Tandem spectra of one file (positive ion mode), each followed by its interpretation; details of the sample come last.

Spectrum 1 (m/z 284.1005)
70.065  0.277 <C4H8N+>
83.060  0.073 <C4H7N2+>
84.044  0.032
84.081  0.076 <C5H10N+>
93.045  0.057 <C5H5N2+ (loss of C5H14KNO4)>
110.071  1.000 <C5H8N3+ (loss of C5H11KO4)>
116.071  0.088 <C5H10NO2+ (loss of C5H9KN2O2)>
141.102  0.065 <C7H13N2O+ (loss of C3H6KNO3)>
147.076  0.047 <C5H11N2O3+ (loss of C5H8KNO)>
152.057  0.472
156.077  0.157 <C6H10N3O2+ (loss of C4H9KO2)>
169.097  0.083 <C8H13N2O2+ (loss of C2H6KNO2)>
187.108  0.042 <C8H15N2O3+ (loss of C2H4KNO)>
249.098  0.051
266.125  0.032
266.161  0.061
284.100  0.088 <C10H19KN3O4+ (precursor)>
Call: Ion C10H19KN3O4+, likely [M+K]+ of C10H19N3O4; structure open. Another ion of the same compound would help confirm this. Confidence 0.90. RT 22 s.

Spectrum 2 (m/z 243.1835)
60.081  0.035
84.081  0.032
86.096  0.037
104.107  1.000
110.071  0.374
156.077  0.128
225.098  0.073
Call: Fragments with one fitting formula: 156.077 C6H10N3O2+, 110.071 C5H8N3+, 104.107 C5H14NO+. Possible markers: 110.071 (histidine immonium), 104.107 (choline). No confident formula. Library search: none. RT 19 s.

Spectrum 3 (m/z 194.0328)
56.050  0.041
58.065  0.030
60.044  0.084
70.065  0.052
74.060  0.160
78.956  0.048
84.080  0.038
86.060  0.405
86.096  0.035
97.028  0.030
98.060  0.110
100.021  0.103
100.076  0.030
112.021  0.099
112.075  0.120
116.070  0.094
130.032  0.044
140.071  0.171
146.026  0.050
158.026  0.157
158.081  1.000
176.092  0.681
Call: Tentative composition C6H9KN3O2+. Another ion of the same compound would help confirm this. Much of the strong signal is not assigned to this ion. RT 17 s.

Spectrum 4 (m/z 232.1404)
55.055  0.027 <C4H7+ (loss of C4H11N5O3)>
60.056  0.144
70.065  0.640 <C4H8N+ (loss of C4H10N4O3)>
71.049  0.023
72.081  0.230 <C4H10N+ (loss of C4H8N4O3)>
75.055  0.022
84.081  0.072 <C5H10N+ (loss of C3H8N4O3)>
85.028  0.071 <C4H5O2+ (loss of C4H13N5O)>
87.055  0.042 <C3H7N2O+ (loss of C5H11N3O2)>
97.076  0.025
100.051  0.138 <C3H6N3O+ (loss of C5H12N2O2)>
112.087  0.098 <C5H10N3+ (loss of C3H8N2O3)>
115.087  0.106 <C5H11N2O+ (loss of C3H7N3O2)>
116.071  0.246 <C5H10NO2+ (loss of C3H8N4O)>
127.087  0.049 <C6H11N2O+ (loss of C2H7N3O2)>
129.102  0.037 <C6H13N2O+ (loss of C2H5N3O2)>
130.097  0.029 <C5H12N3O+ (loss of C3H6N2O2)>
133.035  0.040
133.061  0.047 <C4H9N2O3+ (loss of C4H9N3)>
152.070  0.047
155.082  0.020
156.066  0.030
158.092  0.165 <C6H12N3O2+ (loss of C2H6N2O)>
172.108  0.077 <C7H14N3O2+ (loss of CH4N2O)>
173.092  0.134 <C7H13N2O3+ (loss of CH5N3)>
175.119  0.116 <C6H15N4O2+ (loss of C2H3NO)>
197.104  0.026 <C8H13N4O2+ (loss of H2O + NH3)>
198.075  0.020
198.088  0.032
214.091  0.019
215.115  0.136
232.140  1.000 <C8H18N5O3+ (precursor)>
Call: Tentatively Gly-Arg, N=C(N)NCCCC(NC(=O)CN)C(=O)O or a related isomer (C8H17N5O3, [M+H]+). Confidence 0.65. RT 17 s.
Structure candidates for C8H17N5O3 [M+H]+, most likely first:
- Gly-Arg, N=C(N)NCCCC(NC(=O)CN)C(=O)O 0.65
- Arginylglycine, N=C(N)NCCCC(N)C(=O)NCC(=O)O 0.03
- something else 0.32

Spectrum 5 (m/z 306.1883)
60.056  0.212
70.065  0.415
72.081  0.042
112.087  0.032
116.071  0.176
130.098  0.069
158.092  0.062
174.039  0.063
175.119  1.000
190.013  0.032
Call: Fragments with one fitting formula: 158.092 C6H12N3O2+, 130.098 C5H12N3O+, 70.065 C4H8N+. Possible markers: 70.065 (proline immonium). No confident formula. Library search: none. RT 17 s.

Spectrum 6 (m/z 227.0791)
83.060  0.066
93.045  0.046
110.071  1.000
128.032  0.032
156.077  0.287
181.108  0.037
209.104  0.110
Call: Ion formula C11H12N2NaO2+; adduct and structure open. Another ion of the same compound would help confirm this. RT 17 s.

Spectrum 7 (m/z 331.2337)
60.056  0.035
70.065  0.325 <C4H8N+>
72.081  0.115 <C4H10N+>
84.044  0.033
84.081  0.710 <C5H10N+>
86.096  1.000 <C5H12N+>
112.087  0.033
116.071  0.056 <C5H10NO2+>
129.102  0.396 <C6H13N2O+>
130.050  0.037
130.086  0.396 <C6H12NO2+>
147.077  0.054 <C5H11N2O3+ (loss of C10H20N2O)>
147.113  0.544 <C6H15N2O2+ (loss of C9H16N2O2)>
157.134  0.346 <C8H17N2O+ (loss of C7H14N2O3)>
175.119  0.090 <C6H15N4O2+ (loss of C9H16O2)>
185.128  0.073 <C9H17N2O2+ (loss of C6H14N2O2)>
218.150  0.047 <C9H20N3O3+ (loss of C6H11NO)>
260.191  0.038
Call: Tentatively alanylisoleucyllysine, CCC(C)C(NC(=O)C(C)N)C(=O)NC(CCCCN)C(=O)O or a related isomer (C15H30N4O4, [M+H]+). Likely class: Polypeptides. Confidence 0.52. RT 21 s.
Structure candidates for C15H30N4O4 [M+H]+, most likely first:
- alanylisoleucyllysine, CCC(C)C(NC(=O)C(C)N)C(=O)NC(CCCCN)C(=O)O 0.08
- alanylleucyllysine, CC(C)CC(NC(=O)C(C)N)C(=O)NC(CCCCN)C(=O)O 0.06
- something else 0.86

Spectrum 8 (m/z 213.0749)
70.065  0.060 <C4H8N+ (loss of C2H6KN3O2)>
83.060  0.056 <C4H7N2+ (loss of C2H7KN2O2)>
93.045  0.051 <C5H5N2+ (loss of CH9KN2O2)>
95.060  0.032
110.071  1.000 <C5H8N3+ (loss of CH6KNO2)>
122.071  0.069 <C6H8N3+ (loss of H6KNO2)>
156.077  0.179 <C6H10N3O2+ (loss of H4KN)>
167.093  0.062
178.061  0.043
195.088  0.091
196.048  0.172 <C6H11KN3O2+ (loss of NH3)>
Call: Tentatively Arginine, NC(N)=NCCCC(N)C(=O)O or a related isomer (C6H14N4O2, [M+K]+). Confidence 0.57. RT 17 s.
Structure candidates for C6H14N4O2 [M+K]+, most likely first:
- Arginine, NC(N)=NCCCC(N)C(=O)O 0.33
- something else 0.67

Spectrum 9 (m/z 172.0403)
55.055  0.194 <C4H7+ (loss of CH4NNaO2S)>
56.050  0.097 <C3H6N+ (loss of C2H5NaO2S)>
58.065  0.115 <C3H8N+ (loss of C2H3NaO2S)>
61.011  0.031
69.070  0.104 <C5H9+ (loss of H2NNaO2S)>
70.065  0.758 <C4H8N+ (loss of CH3NaO2S)>
72.081  0.779 <C4H10N+ (loss of CHNaO2S)>
73.084  0.141
84.044  0.184 <C4H6NO+ (loss of CH5NaOS)>
84.081  0.449 <C5H10N+ (loss of HNaO2S)>
85.040  0.032
86.096  0.139
98.060  0.034
98.096  0.137
109.102  0.036
110.071  0.036
112.076  0.037
115.087  0.097
116.071  0.091 <C5H10NO2+ (loss of HNaS)>
126.055  0.184
126.091  0.207
126.128  1.000
127.051  0.031
129.102  0.045
130.086  0.034
154.085  0.043
155.045  0.049
155.082  0.037
172.040  0.695 <C5H11NNaO2S+ (precursor)>
Call: Tentative composition C5H11NNaO2S+. Confidence 0.79. RT 22 s.

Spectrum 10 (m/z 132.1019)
69.070  0.056 <C5H9+ (loss of CH5NO2)>
86.096  1.000 <C5H12N+ (loss of CH2O2)>
90.055  0.311 <C3H8NO2+ (loss of C3H6)>
Call: Tentatively Leucine, CC(C)CC(N)C(=O)O or a related isomer (C6H13NO2, [M+H]+). Likely class: Carboxylic acids and derivatives. Confidence 0.55. RT 19 s.
Structure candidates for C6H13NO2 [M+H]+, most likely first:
- Leucine, CC(C)CC(N)C(=O)O 0.55
- Isoleucine, CCC(C)C(N)C(=O)O 0.06
- something else 0.39

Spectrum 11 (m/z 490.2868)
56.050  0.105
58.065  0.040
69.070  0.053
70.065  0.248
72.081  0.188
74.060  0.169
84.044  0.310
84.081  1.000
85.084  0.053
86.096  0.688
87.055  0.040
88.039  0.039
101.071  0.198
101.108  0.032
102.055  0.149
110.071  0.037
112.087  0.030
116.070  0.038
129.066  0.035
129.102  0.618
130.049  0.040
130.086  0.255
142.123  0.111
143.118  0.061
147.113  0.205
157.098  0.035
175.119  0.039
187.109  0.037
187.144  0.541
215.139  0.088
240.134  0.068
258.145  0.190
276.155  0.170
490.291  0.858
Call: Fragments with one fitting formula: 147.113 C6H15N2O2+, 143.118 C7H15N2O+, 142.123 C8H16NO+, 130.086 C6H12NO2+, 129.102 C6H13N2O+, 102.055 C4H8NO2+, 101.071 C4H9N2O+, 86.096 C5H12N+, 84.081 C5H10N+, 84.044 C4H6NO+, 74.060 C3H8NO+, 72.081 C4H10N+, 70.065 C4H8N+, 69.070 C5H9+, 56.050 C3H6N+. Possible markers: 86.096 (leucine or isoleucine immonium), 84.081 (lysine or pipecolate immonium), 84.044 (glutamate or glutamine fragment). Formula candidates: C21H40N5O8+ 0.35. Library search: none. RT 23 s.

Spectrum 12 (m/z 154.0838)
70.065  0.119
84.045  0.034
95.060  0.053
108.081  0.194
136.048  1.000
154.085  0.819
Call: Ion formula C6H13NNaO2+; adduct and structure open. Another ion of the same compound would help confirm this. RT 22 s.

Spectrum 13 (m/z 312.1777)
60.056  0.121
70.065  0.425 <C4H8N+>
72.081  0.073 <C4H10N+>
83.060  0.062 <C4H7N2+>
93.045  0.040
95.060  0.038
110.071  1.000 <C5H8N3+>
112.087  0.074 <C5H10N3+>
116.071  0.089 <C5H10NO2+ (loss of C7H12N6O)>
122.071  0.032
130.098  0.042 <C5H12N3O+ (loss of C7H10N4O2)>
156.077  0.226 <C6H10N3O2+ (loss of C6H12N4O)>
157.108  0.033
158.093  0.058 <C6H12N3O2+ (loss of C6H10N4O)>
164.930  0.048
175.119  0.353 <C6H15N4O2+ (loss of C6H7N3O)>
195.088  0.050 <C8H11N4O2+ (loss of C4H11N3O)>
235.119  0.033
277.141  0.033
294.168  0.072 <C12H20N7O2+ (loss of H2O)>
312.179  0.727 <C12H22N7O3+ (precursor)>
Call: Tentatively arginylhistidine, N=C(N)NCCCC(N)C(=O)NC(Cc1cnc[nH]1)C(=O)O or a related isomer (C12H21N7O3, [M+H]+). Confidence 0.50. RT 19 s.
Structure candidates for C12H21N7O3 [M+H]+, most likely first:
- arginylhistidine, N=C(N)NCCCC(N)C(=O)NC(Cc1cnc[nH]1)C(=O)O 0.32
- histidylarginine, NC(N)=NCCCC(NC(=O)C(N)Cc1cnc[nH]1)C(=O)O 0.05
- something else 0.63

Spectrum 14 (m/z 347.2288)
56.050  0.051 <C3H6N+>
60.045  0.133 <C2H6NO+>
70.065  0.128 <C4H8N+>
72.081  0.309 <C4H10N+>
74.060  0.084 <C3H8NO+>
81.034  0.049 <C5H5O+>
82.037  0.031
83.060  0.039
84.044  0.181 <C4H6NO+>
84.081  1.000 <C5H10N+>
86.096  0.558 <C5H12N+>
87.055  0.093 <C3H7N2O+>
101.071  0.054 <C4H9N2O+>
102.055  0.071 <C4H8NO2+>
116.070  0.034
128.107  0.100 <C7H14NO+>
129.102  0.496 <C6H13N2O+>
130.050  0.075 <C5H8NO3+>
130.086  0.348 <C6H12NO2+>
133.061  0.030
136.062  0.127
137.066  0.097
147.076  0.096 <C5H11N2O3+>
147.113  0.436 <C6H15N2O2+>
173.093  0.037
173.128  0.493 <C8H17N2O2+ (loss of C7H14N2O3)>
201.087  0.031
201.124  0.061 <C9H17N2O3+ (loss of C6H14N2O2)>
234.144  0.030
329.182  0.045
347.230  0.792 <C15H31N4O5+ (precursor)>
Call: Tentatively serylisoleucyllysine, CCC(C)C(NC(=O)C(N)CO)C(=O)NC(CCCCN)C(=O)O or a related isomer (C15H30N4O5, [M+H]+). Confidence 0.52. RT 22 s.
Structure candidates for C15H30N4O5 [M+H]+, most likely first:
- isoleucylseryllysine, CCC(C)C(N)C(=O)NC(CO)C(=O)NC(CCCCN)C(=O)O 0.13
- Leu-Ser-Lys, CC(C)CC(N)C(=O)NC(CO)C(=O)NC(CCCCN)C(=O)O 0.09
- serylisoleucyllysine, CCC(C)C(NC(=O)C(N)CO)C(=O)NC(CCCCN)C(=O)O 0.06
- serylleucyllysine, CC(C)CC(NC(=O)C(N)CO)C(=O)NC(CCCCN)C(=O)O 0.05
- something else 0.67

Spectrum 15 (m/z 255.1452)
72.081  0.113 <C4H10N+ (loss of C7H9N3O3)>
83.060  0.059 <C4H7N2+ (loss of C7H12N2O3)>
93.045  0.049 <C5H5N2+ (loss of C6H14N2O3)>
110.071  1.000 <C5H8N3+ (loss of C6H11NO3)>
156.077  0.428 <C6H10N3O2+ (loss of C5H9NO)>
209.140  0.053 <C10H17N4O+ (loss of CH2O2)>
237.135  0.089 <C11H17N4O2+ (loss of H2O)>
255.146  0.294 <C11H19N4O3+ (precursor)>
Call: Likely valylhistidine, CC(C)C(N)C(=O)NC(Cc1cnc[nH]1)C(=O)O or a close isomer (C11H18N4O3, [M+H]+). Likely class: Carboxylic acids and derivatives. Confidence 0.73. RT 19 s.
Structure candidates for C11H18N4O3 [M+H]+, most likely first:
- valylhistidine, CC(C)C(N)C(=O)NC(Cc1cnc[nH]1)C(=O)O 0.73
- something else 0.27

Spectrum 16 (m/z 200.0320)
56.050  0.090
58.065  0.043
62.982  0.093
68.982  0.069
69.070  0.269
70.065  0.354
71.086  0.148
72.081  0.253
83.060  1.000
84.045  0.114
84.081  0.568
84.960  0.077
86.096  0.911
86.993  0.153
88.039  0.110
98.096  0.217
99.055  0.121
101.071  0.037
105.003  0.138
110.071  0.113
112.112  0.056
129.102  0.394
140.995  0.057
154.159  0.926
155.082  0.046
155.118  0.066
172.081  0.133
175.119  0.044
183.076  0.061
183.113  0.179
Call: Fragments with one fitting formula: 88.039 C3H6NO2+, 83.060 C4H7N2+, 56.050 C3H6N+. No confident formula. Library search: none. RT 18 s.

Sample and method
Organism or sample type: Mus musculus
Instrument: Q Exactive
This injection: material: small intestine tissue; time: 89 days post infection; health: healthy; distance from anus: 50 cm; method: C8 reverse phase, positive mode, Q Exactive ddMS2; setting: duodenum; treatment: uninfected control
Study: Mice GIMap Small-Intestine Positive
Accession: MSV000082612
